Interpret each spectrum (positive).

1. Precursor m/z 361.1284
strong (>30%): 179.0705 [C10H11O3+ (C9H10O4 lost)] 329.1022 [C18H17O6+ (CH4O lost)] 333.1334 [C18H21O6+ (CO lost)]
medium (5-30%): 93.0702 [C7H9+] 95.0492 [C6H7O+] 99.0442 [C5H7O2+] 107.0855 [C8H11+] 109.0648 [C7H9O+] 109.1014 [C8H13+] 119.0491 [C8H7O+] 119.0857 [C9H11+] 125.0960 [C8H13O+] 147.0443 [C9H7O2+] 147.1172 [C11H15+] 154.0629 167.0708 [C9H11O3+ (C10H10O4 lost)] 175.0391 [C10H7O3+ (C9H14O4 lost)] 207.0656 [C11H11O4+ (C8H10O3 lost)] 213.0916 [C14H13O2+ (C5H8O5 lost)] 223.0748 [C15H11O2+ (C4H10O5 lost)] 269.0810 [C16H13O4+ (C3H8O3 lost)] 273.1129 [C16H17O4+ (C3H4O3 lost)] 297.0757 [C17H13O5+ (C2H8O2 lost)] 301.1073 [C17H17O5+ (C2H4O2 lost)] 311.0909 [C18H15O5+ (CH6O2 lost)] 330.1072 361.1269 [precursor]
weak (<5%): 121.1014
C19H21O7+; most likely C19H20O7 as [M+H]+. No structure assigned. Retention time: 239 s.

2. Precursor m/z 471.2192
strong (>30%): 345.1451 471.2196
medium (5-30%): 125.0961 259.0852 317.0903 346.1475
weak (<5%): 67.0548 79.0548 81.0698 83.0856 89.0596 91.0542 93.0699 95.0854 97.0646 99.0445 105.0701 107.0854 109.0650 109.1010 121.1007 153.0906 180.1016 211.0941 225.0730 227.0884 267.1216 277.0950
Tentative composition C21H36NaO10+. This ion alone may not settle the call. Retention time: 238 s.

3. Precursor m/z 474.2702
strong (>30%): 154.1229 [C9H16NO+] 158.1176 [C8H16NO2+] 172.1334 [C9H18NO2+] 474.2706 [precursor]
medium (5-30%): 67.0546 [C5H7+] 81.0338 [C5H5O+] 81.0699 [C6H9+] 93.0701 [C7H9+] 95.0854 [C7H11+] 97.0285 [C5H5O2+] 97.1013 [C7H13+] 99.0440 [C5H7O2+] 107.0856 [C8H11+] 109.1013 [C8H13+] 119.0856 [C9H11+] 121.1013 125.0962 [C8H13O+] 127.0391 [C6H7O3+] 140.1071 [C8H14NO+] 144.0655 [C6H10NO3+] 149.0963 [C10H13O+] 155.1063 [C9H15O2+] 173.1178 [C9H17O3+] 237.1114 [C13H17O4+] 284.1494 [C14H22NO5+ (C9H18O4 lost)] 302.1591 [C14H24NO6+ (C9H16O3 lost)] 312.2171 [C17H30NO4+ (C6H10O5 lost)] 316.1761 [C15H26NO6+ (C8H14O3 lost)]
Tentative composition C23H40NO9+. This ion alone may not settle the call. Retention time: 241 s.

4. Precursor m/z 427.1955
strong (>30%): 427.1929 [precursor]
medium (5-30%): 71.0859 [C5H11+] 99.0803 [C6H11O+] 123.0440 [C7H7O2+] 125.0962 [C8H13O+] 177.0550 [C10H9O3+] 183.0631 [C7H12NaO4+] 189.1118 [C9H17O4+] 197.0782 [C8H14NaO4+] 210.0817 211.0948 [C9H16NaO4+] 267.1203 [C12H20NaO5+ (C7H12O4 lost)] 275.1278 [C16H19O4+ (C3H13NaO5 lost)]
weak (<5%): 55.0546 [C4H7+] 81.0701 [C6H9+] 93.0698 [C7H9+] 95.0854 [C7H11+] 97.1011 [C7H13+] 105.0698 [C8H9+] 107.0852 [C8H11+] 109.0645 [C7H9O+] 111.0803 [C7H11O+] 119.0858 [C9H11+] 135.0804 [C9H11O+] 165.0548 [C9H9O3+] 209.0779 [C9H14NaO4+] 239.0892 [C10H16NaO5+ (C9H16O4 lost)] 245.1383 [C12H21O5+ (C7H11NaO4 lost)]
Tentative composition C19H32NaO9+. This scan alone may not settle the call. Retention time: 243 s.

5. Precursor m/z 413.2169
strong (>30%): 81.0701 [C6H9+] 95.0856 [C7H11+] 97.1014 [C7H13+] 121.0288 [C7H5O2+] 123.0805 [C8H11O+] 125.0960 [C8H13O+] 151.0760 [C9H11O2+] 189.1123 [C9H17O4+] 367.1793 413.2182 [precursor]
medium (5-30%): 55.0548 [C4H7+] 67.0547 [C5H7+] 79.0547 [C6H7+] 83.0857 [C6H11+] 93.0702 [C7H9+] 95.0492 [C6H7O+] 99.0441 [C5H7O2+] 107.0856 [C8H11+] 109.0651 [C7H9O+] 119.0859 [C9H11+] 133.1014 [C10H13+] 135.0809 [C9H11O+] 165.0914 [C10H13O2+] 171.1024 [C9H15O3+] 172.1336 227.1281 [C12H19O4+ (C9H14O4 lost)] 313.1323 396.2764
Tentative composition C21H33O8+. Retention time: 239 s.

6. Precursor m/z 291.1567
strong (>30%): 291.1569 [precursor]
medium (5-30%): 81.0701 [C6H9+] 83.0493 [C5H7O+] 93.0701 [C7H9+ (C8H15NaO4 lost)] 95.0856 [C7H11+ (C8H13NaO4 lost)] 105.0700 [C8H9+ (C7H15NaO4 lost)] 107.0856 [C8H11+ (C7H13NaO4 lost)] 123.0804 [C8H11O+ (C7H13NaO3 lost)] 135.0806 [C9H11O+ (C6H13NaO3 lost)] 145.1014 [C11H13+ (C4H11NaO4 lost)] 149.0963 [C10H13O+ (C5H11NaO3 lost)] 163.1118 [C11H15O+ (C4H9NaO3 lost)] 205.1226 [C13H17O2+ (C2H7NaO2 lost)] 233.1156 [C12H18NaO3+ (C3H6O lost)] 273.1848
weak (<5%): 71.0495 [C4H7O+] 99.0443 [C5H7O2+ (C10H17NaO2 lost)] 99.0807 [C6H11O+ (C9H13NaO3 lost)] 109.0648 [C7H9O+ (C8H15NaO3 lost)] 119.0856 [C9H11+ (C6H13NaO4 lost)] 121.1014 125.0961 [C8H13O+ (C7H11NaO3 lost)] 131.0856 [C10H11+ (C5H13NaO4 lost)] 137.0961 [C9H13O+ (C6H11NaO3 lost)] 147.0813 [C10H11O+ (C5H13NaO3 lost)] 166.0865 187.1117 [C13H15O+ (C2H9NaO3 lost)] 273.1452 [C15H22NaO3+ (H2O lost)]
Tentative composition C15H24NaO4+. Retention time: 242 s.

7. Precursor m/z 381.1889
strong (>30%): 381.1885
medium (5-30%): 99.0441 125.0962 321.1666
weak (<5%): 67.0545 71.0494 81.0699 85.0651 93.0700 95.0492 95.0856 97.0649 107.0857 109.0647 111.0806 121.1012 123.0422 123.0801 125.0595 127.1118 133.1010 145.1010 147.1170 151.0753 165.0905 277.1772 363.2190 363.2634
Ranked ion formulas (unconfirmed): C18H30NaO7+ (95% of fragment height); C24H29O2S+ (85% of fragment height). Small ions: 147.1170 C11H15+, 145.1010 C11H13+, 133.1010 C10H13+, 127.1118 C8H15O+, 125.0962 C8H13O+, 111.0806 C7H11O+, 107.0857 C8H11+, 99.0441 C5H7O2+, 97.0649 C6H9O+, 95.0856 C7H11+, 95.0492 C6H7O+, 93.0700 C7H9+, 85.0651 C5H9O+, 81.0699 C6H9+, 71.0494 C4H7O+, 67.0545 C5H7+. Retention time: 240 s.

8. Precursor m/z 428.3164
strong (>30%): 139.0756 [C8H11O2+] 428.3166 [precursor]
medium (5-30%): 55.0547 [C4H7+] 71.0858 [C5H11+] 79.0544 [C6H7+] 81.0700 [C6H9+] 83.0492 [C5H7O+] 83.0857 [C6H11+] 93.0700 [C7H9+] 95.0857 [C7H11+] 97.1011 [C7H13+] 99.0445 [C5H7O2+] 99.0804 [C6H11O+] 107.0853 [C8H11+] 111.0807 [C7H11O+] 121.0649 [C8H9O+] 121.1013 123.0439 [C7H7O2+] 123.0805 [C8H11O+] 125.0963 [C8H13O+] 128.0708 [C6H10NO2+] 149.0963 [C10H13O+] 167.0706 [C9H11O3+] 177.0549 [C10H9O3+] 183.0632 189.1122 245.1390 267.1205
Tentative composition C27H42NO3+. This scan alone may not settle the call. Retention time: 243 s.

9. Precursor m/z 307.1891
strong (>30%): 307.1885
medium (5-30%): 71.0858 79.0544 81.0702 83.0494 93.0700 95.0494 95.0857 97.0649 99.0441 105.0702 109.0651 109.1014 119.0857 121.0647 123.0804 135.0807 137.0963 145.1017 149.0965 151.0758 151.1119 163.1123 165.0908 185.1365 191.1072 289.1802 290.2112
Small ions: 163.1123 C11H15O+, 151.1119 C10H15O+, 149.0965 C10H13O+, 145.1017 C11H13+, 137.0963 C9H13O+, 135.0807 C9H11O+, 123.0804 C8H11O+, 119.0857 C9H11+, 109.1014 C8H13+, 109.0651 C7H9O+, 105.0702 C8H9+, 99.0441 C5H7O2+, 97.0649 C6H9O+, 95.0857 C7H11+, 95.0494 C6H7O+, 93.0700 C7H9+, 83.0494 C5H7O+, 81.0702 C6H9+, 79.0544 C6H7+, 71.0858 C5H11+. Retention time: 242 s.

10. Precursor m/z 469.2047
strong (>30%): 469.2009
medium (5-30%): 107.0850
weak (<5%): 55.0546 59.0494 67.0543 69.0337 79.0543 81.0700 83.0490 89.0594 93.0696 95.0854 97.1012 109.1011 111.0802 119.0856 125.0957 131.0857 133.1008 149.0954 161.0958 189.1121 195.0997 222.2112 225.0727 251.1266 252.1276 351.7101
Small ions: 133.1008 C10H13+, 131.0857 C10H11+, 119.0856 C9H11+, 109.1011 C8H13+, 107.0850 C8H11+, 97.1012 C7H13+, 95.0854 C7H11+, 93.0696 C7H9+, 89.0594 C4H9O2+, 81.0700 C6H9+, 79.0543 C6H7+, 69.0337 C4H5O+, 67.0543 C5H7+, 59.0494 C3H7O+, 55.0546 C4H7+. Often a marker: 89.0594 (polyethylene glycol unit); isomers are possible. Retention time: 243 s.

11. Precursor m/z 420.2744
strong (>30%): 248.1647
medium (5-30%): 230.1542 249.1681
Ranked ion formulas (unconfirmed): C24H38NO5+ (80% of fragment height). If C24H38NO5+: assigned ions: 248.1647 C15H22NO2+, 230.1542 C15H20NO+. Retention time: 242 s.

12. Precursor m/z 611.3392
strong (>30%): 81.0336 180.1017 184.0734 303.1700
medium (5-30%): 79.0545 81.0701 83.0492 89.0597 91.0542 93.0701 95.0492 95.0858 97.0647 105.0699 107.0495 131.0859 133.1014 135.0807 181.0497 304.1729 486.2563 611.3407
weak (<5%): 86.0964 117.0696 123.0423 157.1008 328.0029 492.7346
Ranked ion formulas (unconfirmed): C27H51N2O13+ (97% of fragment height). Small ions: 135.0807 C9H11O+, 133.1014 C10H13+, 131.0859 C10H11+, 107.0495 C7H7O+, 105.0699 C8H9+, 95.0858 C7H11+, 95.0492 C6H7O+, 93.0701 C7H9+, 91.0542 C7H7+, 89.0597 C4H9O2+, 83.0492 C5H7O+, 81.0701 C6H9+, 81.0336 C5H5O+, 79.0545 C6H7+. Often a marker: 91.0542 (benzyl or tropylium), 89.0597 (polyethylene glycol unit); isomers are possible. Retention time: 240 s.

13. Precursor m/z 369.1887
strong (>30%): 233.0966 369.1884 [precursor]
medium (5-30%): 81.0701 [C6H9+] 93.0698 [C7H9+] 95.0857 [C7H11+] 99.0443 [C5H7O2+] 107.0858 [C8H11+] 109.0648 [C7H9O+] 109.1015 [C8H13+] 123.0805 [C8H11O+] 125.0962 [C8H13O+] 189.1069
weak (<5%): 69.0701 [C5H9+] 79.0545 [C6H7+] 83.0856 [C6H11+] 97.0648 [C6H9O+] 97.1013 [C7H13+] 99.0805 [C6H11O+] 101.0596 [C5H9O2+] 105.0700 [C8H9+] 123.0422 [C5H8NaO2+] 127.1116 [C8H15O+] 137.0599 [C8H9O2+] 165.0901 165.1261 [C9H18NaO+] 233.0746 315.0873 341.1921
Tentative composition C17H30NaO7+. This ion alone may not settle the call. Retention time: 238 s.

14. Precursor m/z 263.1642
strong (>30%): 127.1118 [C8H15O+ (C8H8O2 lost)] 139.0367 263.1640 [precursor]
medium (5-30%): 71.0494 [C4H7O+ (C12H16O2 lost)] 81.0700 [C6H9+ (C10H14O3 lost)] 93.0701 [C7H9+ (C9H14O3 lost)] 95.0856 [C7H11+ (C9H12O3 lost)] 105.0701 [C8H9+ (C8H14O3 lost)] 107.0855 [C8H11+ (C8H12O3 lost)] 109.0649 [C7H9O+ (C9H14O2 lost)] 109.1015 [C8H13+ (C8H10O3 lost)] 119.0858 [C9H11+ (C7H12O3 lost)] 121.0651 [C8H9O+ (C8H14O2 lost)] 123.0806 [C8H11O+ (C8H12O2 lost)] 125.0963 [C8H13O+ (C8H10O2 lost)] 131.0857 [C10H11+ (C6H12O3 lost)] 133.1012 [C10H13+ (C6H10O3 lost)] 135.0806 [C9H11O+ (C7H12O2 lost)] 147.1168 [C11H15+ (C5H8O3 lost)] 155.1067 [C9H15O2+ (C7H8O lost)] 159.0807 [C11H11O+ (C5H12O2 lost)] 161.0964 [C11H13O+ (C5H10O2 lost)] 173.0964 [C12H13O+ (C4H10O2 lost)] 175.1117 [C12H15O+ (C4H8O2 lost)] 177.0910 [C11H13O2+ (C5H10O lost)] 199.0640 217.0744 245.1546 [C16H21O2+ (H2O lost)]
Ion formula C16H23O3+; adduct and structure open. Retention time: 239 s.

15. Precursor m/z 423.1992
strong (>30%): 123.0418 [C5H8NaO2+]
medium (5-30%): 81.0701 [C6H9+] 101.0599 [C5H9O2+] 109.0652 [C7H9O+] 123.0802 [C8H11O+] 165.0905 [C10H13O2+] 167.0683 [C7H12NaO3+] 207.1006 248.1650 251.1757 423.1941
weak (<5%): 55.0548 [C4H7+] 69.0338 71.0496 93.0701 [C7H9+] 95.0492 [C6H7O+] 95.0855 97.0650 107.0859 [C8H11+] 111.0804 [C7H11O+] 125.0963 [C8H13O+] 149.0964 223.0947 [C10H16NaO4+] 233.1652 249.1678 250.1720 307.1510 [C15H24NaO5+ (C5H8O3 lost)] 349.2006
Tentative composition C20H32NaO8+. This ion alone may not settle the call. Retention time: 242 s.

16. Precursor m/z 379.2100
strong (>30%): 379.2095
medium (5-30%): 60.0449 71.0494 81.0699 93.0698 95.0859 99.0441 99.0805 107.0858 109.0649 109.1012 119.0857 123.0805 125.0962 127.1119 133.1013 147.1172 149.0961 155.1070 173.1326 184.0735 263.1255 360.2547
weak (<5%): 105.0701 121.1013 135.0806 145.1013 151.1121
Small ions: 173.1326 C13H17+, 155.1070 C9H15O2+, 151.1121 C10H15O+, 149.0961 C10H13O+, 147.1172 C11H15+, 145.1013 C11H13+, 135.0806 C9H11O+, 133.1013 C10H13+, 127.1119 C8H15O+, 125.0962 C8H13O+, 123.0805 C8H11O+, 119.0857 C9H11+, 109.1012 C8H13+, 109.0649 C7H9O+, 107.0858 C8H11+, 105.0701 C8H9+, 99.0805 C6H11O+, 99.0441 C5H7O2+, 95.0859 C7H11+, 93.0698 C7H9+, 81.0699 C6H9+, 71.0494 C4H7O+, 60.0449 C2H6NO+. Retention time: 244 s.

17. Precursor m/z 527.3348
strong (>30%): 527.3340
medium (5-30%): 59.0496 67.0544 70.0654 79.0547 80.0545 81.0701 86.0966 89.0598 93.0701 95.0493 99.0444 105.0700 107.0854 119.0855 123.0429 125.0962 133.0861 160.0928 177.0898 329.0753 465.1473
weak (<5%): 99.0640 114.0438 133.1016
Small ions: 133.1016 C10H13+, 133.0861 C6H13O3+, 125.0962 C8H13O+, 119.0855 C9H11+, 107.0854 C8H11+, 105.0700 C8H9+, 99.0444 C5H7O2+, 95.0493 C6H7O+, 93.0701 C7H9+, 89.0598 C4H9O2+, 86.0966 C5H12N+, 81.0701 C6H9+, 79.0547 C6H7+, 70.0654 C4H8N+, 67.0544 C5H7+, 59.0496 C3H7O+. Often a marker: 133.0861 (polyethylene glycol unit), 89.0598 (polyethylene glycol unit), 86.0966 (leucine or isoleucine immonium); isomers are possible. Retention time: 238 s.

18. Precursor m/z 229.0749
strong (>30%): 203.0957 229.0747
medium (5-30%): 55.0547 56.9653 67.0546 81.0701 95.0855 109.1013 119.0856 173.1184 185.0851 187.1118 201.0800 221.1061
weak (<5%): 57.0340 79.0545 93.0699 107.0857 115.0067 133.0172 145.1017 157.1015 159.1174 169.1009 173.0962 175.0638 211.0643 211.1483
Neutral losses: CO to 201.0800, CO2 to 185.0851. Small ions: 119.0856 C9H11+, 109.1013 C8H13+, 95.0855 C7H11+, 81.0701 C6H9+, 67.0546 C5H7+, 55.0547 C4H7+. Retention time: 238 s.

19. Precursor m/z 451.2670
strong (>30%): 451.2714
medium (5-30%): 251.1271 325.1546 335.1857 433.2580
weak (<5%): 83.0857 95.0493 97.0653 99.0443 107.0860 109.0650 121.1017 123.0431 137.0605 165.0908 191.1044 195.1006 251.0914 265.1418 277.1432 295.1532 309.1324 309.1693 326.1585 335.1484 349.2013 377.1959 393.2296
Neutral losses: H2O to 433.2580. Small ions: 137.0605 C8H9O2+, 109.0650 C7H9O+, 107.0860 C8H11+, 99.0443 C5H7O2+, 97.0653 C6H9O+, 95.0493 C6H7O+, 83.0857 C6H11+. Retention time: 237 s.

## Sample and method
Species: Homo sapiens
Acquired on: Q Exactive
Sample: material: feces; swab type: S3; method: C18 RP-UHPLC Q Exactive positive; extract: 90% ethanol
Study: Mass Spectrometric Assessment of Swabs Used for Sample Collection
